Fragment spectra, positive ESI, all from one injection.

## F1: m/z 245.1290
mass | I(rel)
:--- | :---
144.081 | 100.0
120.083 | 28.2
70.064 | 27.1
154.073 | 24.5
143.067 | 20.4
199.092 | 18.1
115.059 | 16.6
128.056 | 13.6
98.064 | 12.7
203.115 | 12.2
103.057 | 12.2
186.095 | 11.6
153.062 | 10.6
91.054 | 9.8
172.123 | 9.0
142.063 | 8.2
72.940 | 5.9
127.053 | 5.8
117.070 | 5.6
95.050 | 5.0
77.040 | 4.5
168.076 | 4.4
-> C14H17N2O2+; most likely C14H16N2O2 as [M+H]+. No structure assigned. Elutes at 13.7 min.

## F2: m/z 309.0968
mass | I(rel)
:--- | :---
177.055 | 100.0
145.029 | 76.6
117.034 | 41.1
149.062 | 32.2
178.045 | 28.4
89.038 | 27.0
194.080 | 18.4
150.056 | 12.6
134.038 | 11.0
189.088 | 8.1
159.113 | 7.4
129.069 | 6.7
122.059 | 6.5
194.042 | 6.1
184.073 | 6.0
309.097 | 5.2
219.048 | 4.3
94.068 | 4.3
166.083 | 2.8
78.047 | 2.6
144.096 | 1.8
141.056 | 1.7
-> C15H17O7+; most likely C15H16O7 as [M+H]+. No structure assigned. Likely class: Cinnamic acids and derivatives. Elutes at 13.8 min.
Annotated peaks: m/z 89.038 C7H5+; m/z 117.034 C8H5O+; m/z 129.069 C10H9+; m/z 134.038 C8H6O2+•; m/z 145.029 C9H5O2+; m/z 177.055 C10H9O3+; m/z 309.097 precursor

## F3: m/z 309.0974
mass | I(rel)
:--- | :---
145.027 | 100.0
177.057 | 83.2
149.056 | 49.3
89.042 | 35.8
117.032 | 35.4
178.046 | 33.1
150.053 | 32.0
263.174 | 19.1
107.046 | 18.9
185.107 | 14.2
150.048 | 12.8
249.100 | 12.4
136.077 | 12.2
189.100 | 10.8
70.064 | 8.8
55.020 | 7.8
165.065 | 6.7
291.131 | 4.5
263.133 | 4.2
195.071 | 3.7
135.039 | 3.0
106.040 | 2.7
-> Tentative composition C15H17O7+. This scan alone may not settle the call. Much of the strong signal is not assigned to this ion. Elutes at 13.8 min.

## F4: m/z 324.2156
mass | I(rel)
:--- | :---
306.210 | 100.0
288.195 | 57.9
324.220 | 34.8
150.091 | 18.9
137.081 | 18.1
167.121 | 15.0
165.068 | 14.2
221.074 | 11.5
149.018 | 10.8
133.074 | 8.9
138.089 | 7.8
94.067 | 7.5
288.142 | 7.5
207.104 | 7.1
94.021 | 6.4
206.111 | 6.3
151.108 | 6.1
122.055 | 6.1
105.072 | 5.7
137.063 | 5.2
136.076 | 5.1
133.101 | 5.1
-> C18H30NO4+; most likely C18H29NO4 as [M+H]+. No structure assigned. Much of the strong signal is not assigned to this ion. Elutes at 13.8 min.

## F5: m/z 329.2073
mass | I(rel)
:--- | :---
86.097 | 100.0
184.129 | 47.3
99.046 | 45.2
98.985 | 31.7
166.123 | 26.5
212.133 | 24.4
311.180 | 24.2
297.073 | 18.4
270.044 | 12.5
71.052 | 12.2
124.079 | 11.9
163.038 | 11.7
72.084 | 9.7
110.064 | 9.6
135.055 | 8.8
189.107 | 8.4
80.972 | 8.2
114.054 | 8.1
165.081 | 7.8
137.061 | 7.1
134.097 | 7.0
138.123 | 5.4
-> Small ions: 134.097 C9H12N+, 86.097 C5H12N+. Possible markers: 86.097 (leucine or isoleucine immonium). No formula scored well. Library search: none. Elutes at 13.8 min.

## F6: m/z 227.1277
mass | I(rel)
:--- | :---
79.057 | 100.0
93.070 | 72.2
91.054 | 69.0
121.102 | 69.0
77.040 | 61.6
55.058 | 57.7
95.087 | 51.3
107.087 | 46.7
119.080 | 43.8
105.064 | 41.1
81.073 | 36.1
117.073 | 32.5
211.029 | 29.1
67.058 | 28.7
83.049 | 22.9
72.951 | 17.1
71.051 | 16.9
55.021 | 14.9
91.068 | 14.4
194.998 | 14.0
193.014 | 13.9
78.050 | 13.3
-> C12H19O4+; most likely C12H18O4 as [M+H]+. No structure assigned. Much of the strong signal is not assigned to this ion. Elutes at 13.8 min.

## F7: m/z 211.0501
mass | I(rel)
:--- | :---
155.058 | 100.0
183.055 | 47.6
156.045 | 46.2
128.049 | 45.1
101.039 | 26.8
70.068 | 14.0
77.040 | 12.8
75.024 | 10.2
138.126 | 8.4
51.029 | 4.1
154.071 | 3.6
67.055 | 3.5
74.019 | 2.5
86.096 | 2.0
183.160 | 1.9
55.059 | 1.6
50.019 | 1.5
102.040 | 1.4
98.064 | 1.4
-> The ion is C12H7N2O2+. Another ion of the same compound would help confirm this. Elutes at 13.8 min.

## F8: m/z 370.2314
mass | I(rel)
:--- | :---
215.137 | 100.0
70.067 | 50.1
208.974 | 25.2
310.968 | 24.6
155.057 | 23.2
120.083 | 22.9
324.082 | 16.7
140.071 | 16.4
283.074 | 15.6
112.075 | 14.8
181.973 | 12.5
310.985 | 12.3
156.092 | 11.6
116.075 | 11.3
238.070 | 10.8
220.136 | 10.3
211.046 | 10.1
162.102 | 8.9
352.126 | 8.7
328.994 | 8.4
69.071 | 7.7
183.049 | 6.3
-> Small ions: 69.071 C5H9+. No formula scored well. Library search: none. Elutes at 13.8 min.

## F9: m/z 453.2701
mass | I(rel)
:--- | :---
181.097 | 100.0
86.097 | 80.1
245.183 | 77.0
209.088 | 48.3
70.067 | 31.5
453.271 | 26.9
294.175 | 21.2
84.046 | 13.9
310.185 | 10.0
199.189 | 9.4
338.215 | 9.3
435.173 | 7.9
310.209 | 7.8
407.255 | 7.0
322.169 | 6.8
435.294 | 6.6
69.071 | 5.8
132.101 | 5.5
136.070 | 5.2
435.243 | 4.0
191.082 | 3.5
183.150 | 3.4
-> C22H37N4O6+; most likely C22H36N4O6 as [M+H]+. No structure assigned. Elutes at 13.8 min.
Annotated peaks: m/z 69.071 C5H9+; m/z 84.046 C4H6NO+; m/z 86.097 C5H12N+; m/z 181.097 C9H13N2O2+; m/z 209.088 C5H13N4O5+; m/z 294.175 C19H22N2O+•; m/z 453.271 precursor

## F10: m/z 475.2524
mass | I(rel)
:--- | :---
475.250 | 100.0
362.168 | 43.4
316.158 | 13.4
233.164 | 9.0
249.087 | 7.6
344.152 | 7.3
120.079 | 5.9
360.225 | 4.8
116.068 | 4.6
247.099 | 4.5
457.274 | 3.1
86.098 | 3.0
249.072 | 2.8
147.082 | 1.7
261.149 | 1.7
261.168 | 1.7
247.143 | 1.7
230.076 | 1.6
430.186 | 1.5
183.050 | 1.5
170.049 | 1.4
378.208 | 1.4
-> C22H36N4NaO6+; most likely C22H36N4O6 as [M+Na]+. No structure assigned. This scan alone may not settle the call. Elutes at 13.9 min.
Annotated peaks: m/z 120.079 C6H11NNa+; m/z 247.099 C15H11N4+; m/z 261.149 C16H21O3+; m/z 261.168 C12H22N4NaO+; m/z 344.152 C19H22NO5+; m/z 360.225 C18H31N3NaO3+; m/z 362.168 C16H25N3NaO5+; m/z 475.250 precursor

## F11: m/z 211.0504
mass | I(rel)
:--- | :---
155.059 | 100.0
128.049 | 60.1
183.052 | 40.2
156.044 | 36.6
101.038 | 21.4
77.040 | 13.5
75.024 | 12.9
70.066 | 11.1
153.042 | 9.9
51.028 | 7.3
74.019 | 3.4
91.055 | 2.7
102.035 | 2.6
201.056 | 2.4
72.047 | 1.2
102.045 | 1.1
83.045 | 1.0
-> The ion is C12H7N2O2+. Elutes at 13.9 min.

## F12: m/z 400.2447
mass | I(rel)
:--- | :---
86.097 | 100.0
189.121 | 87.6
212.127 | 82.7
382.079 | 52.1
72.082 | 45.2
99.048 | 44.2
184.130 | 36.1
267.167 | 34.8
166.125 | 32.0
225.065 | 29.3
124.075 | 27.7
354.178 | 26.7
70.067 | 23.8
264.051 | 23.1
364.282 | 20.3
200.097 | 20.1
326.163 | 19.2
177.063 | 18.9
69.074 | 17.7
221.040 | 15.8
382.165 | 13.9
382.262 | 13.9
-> Small ions: 86.097 C5H12N+. Possible markers: 86.097 (leucine or isoleucine immonium). No formula scored well. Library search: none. Elutes at 13.9 min.

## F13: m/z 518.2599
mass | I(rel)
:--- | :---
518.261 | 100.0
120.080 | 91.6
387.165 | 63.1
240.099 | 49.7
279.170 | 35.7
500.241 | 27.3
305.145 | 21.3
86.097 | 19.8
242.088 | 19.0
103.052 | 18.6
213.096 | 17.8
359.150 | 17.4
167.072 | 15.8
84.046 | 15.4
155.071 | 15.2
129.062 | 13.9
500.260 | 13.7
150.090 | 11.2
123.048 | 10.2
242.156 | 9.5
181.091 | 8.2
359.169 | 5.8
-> Tentative composition C25H36N5O7+. Likely class: Polypeptides. Elutes at 13.9 min.
Structure candidates for C25H35N5O7 [M+H]+, most likely first: C=C(NC(=O)C(CC(C)C)NC(=O)CNC(C)=O)C(=O)NC(Cc1ccccc1)C(=O)NC(C)C(=O)O 0.08; CCC(C)C(NC(=O)C(C)NC(=O)CNC(=O)C1CCC(=O)N1)C(=O)NC(Cc1ccccc1)C(=O)O 0.03; something else 0.89
Annotated peaks: m/z 84.046 C4H6NO+; m/z 86.097 C5H12N+; m/z 103.052 C3H7N2O2+; m/z 120.080 C8H10N+; m/z 155.071 C8H11O3+; m/z 167.072 C9H11O3+; m/z 240.099 C10H14N3O4+; m/z 242.088 C8H12N5O4+; m/z 242.156 C16H20NO+; m/z 305.145 C11H21N4O6+; m/z 359.150 C20H23O6+; m/z 387.165 C19H23N4O5+; m/z 518.261 precursor

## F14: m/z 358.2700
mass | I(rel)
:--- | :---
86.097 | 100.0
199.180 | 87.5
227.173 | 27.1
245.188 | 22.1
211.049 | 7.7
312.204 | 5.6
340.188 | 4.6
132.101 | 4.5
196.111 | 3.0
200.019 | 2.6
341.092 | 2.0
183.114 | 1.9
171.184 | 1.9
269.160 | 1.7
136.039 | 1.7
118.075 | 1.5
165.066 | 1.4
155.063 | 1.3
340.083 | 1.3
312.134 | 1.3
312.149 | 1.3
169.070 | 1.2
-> C18H36N3O4+; most likely C18H35N3O4 as [M+H]+. No structure assigned. Elutes at 13.9 min.
Structure candidates for C18H35N3O4 [M+H]+, most likely first: Leu-leu-leu, CC(C)CC(N)C(=O)NC(CC(C)C)C(=O)NC(CC(C)C)C(=O)O 0.15; Ile-Ile-Ile, CCC(C)C(N)C(=O)NC(C(=O)NC(C(=O)O)C(C)CC)C(C)CC 0.04; something else 0.81
Annotated peaks: m/z 86.097 C5H12N+; m/z 132.101 C6H14NO2+; m/z 199.180 C11H23N2O+; m/z 245.188 C12H25N2O3+

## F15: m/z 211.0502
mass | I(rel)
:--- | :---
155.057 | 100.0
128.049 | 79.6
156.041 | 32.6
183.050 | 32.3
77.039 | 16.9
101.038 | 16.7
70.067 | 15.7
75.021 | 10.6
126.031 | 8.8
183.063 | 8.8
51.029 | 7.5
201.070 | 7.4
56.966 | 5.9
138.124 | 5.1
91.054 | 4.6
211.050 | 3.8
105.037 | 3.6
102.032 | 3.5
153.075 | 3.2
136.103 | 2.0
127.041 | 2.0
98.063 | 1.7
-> The ion is C12H7N2O2+. Another ion of the same compound would help confirm this. Much of the strong signal is not assigned to this ion. Elutes at 13.9 min.

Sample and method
Source given for the study: vinegar
MS platform: Agilent 5977B,  TripleTOF5600
Run details: material: commercial vinegar
Study: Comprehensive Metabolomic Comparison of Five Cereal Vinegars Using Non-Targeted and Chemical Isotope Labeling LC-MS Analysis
